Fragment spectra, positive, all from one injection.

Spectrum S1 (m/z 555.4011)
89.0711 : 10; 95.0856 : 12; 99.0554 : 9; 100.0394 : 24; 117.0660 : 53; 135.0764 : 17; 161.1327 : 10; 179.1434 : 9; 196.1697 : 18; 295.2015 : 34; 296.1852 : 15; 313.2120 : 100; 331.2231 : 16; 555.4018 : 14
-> Best ion formula, uncertain: C30H55N2O7+. Elutes at 10.5 min.
Annotated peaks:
  89.0711 C3H9N2O+
  95.0856 C7H11+
  99.0554 C4H7N2O+
  100.0394 C4H6NO2+
  117.0660 C4H9N2O2+
  135.0764 C4H11N2O3+
  161.1327 C12H17+
  179.1434 C12H19O+
  196.1697 C12H22NO+
  295.2015 C16H27N2O3+
  296.1852 C16H26NO4+
  313.2120 C16H29N2O4+
  331.2231 C16H31N2O5+
  555.4018 C30H55N2O7+ precursor

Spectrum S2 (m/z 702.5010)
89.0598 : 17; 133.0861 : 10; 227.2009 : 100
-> Likely CCCCCCCCCCCC(=O)OCCOCCOCCOCCOCCOCCOCCOCCOCCOCCOCCO or a close isomer (C34H68O13, [M+NH4]+). Elutes at 10.6 min.
Chance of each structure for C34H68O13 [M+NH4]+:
  CCCCCCCCCCCC(=O)OCCOCCOCCOCCOCCOCCOCCOCCOCCOCCOCCO: 0.75
  other: 0.25
Annotated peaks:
  89.0598 C4H9O2+
  227.2009 C14H27O2+

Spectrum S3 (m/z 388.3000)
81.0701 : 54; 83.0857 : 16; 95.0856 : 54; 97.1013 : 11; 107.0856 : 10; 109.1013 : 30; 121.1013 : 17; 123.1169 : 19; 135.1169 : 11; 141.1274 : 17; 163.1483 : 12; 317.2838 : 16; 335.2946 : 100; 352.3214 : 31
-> Low-mass fragments fit 163.1483 C12H19+, 141.1274 C9H17O+, 135.1169 C10H15+, 123.1169 C9H15+, 121.1013 C9H13+, 109.1013 C8H13+, 107.0856 C8H11+, 97.1013 C7H13+, 95.0856 C7H11+, 83.0857 C6H11+, 81.0701 C6H9+. No confident formula. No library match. Elutes at 11.0 min.

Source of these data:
Source given for the study: environmental samples
Mass spectrometer: Q Exactive
Preparation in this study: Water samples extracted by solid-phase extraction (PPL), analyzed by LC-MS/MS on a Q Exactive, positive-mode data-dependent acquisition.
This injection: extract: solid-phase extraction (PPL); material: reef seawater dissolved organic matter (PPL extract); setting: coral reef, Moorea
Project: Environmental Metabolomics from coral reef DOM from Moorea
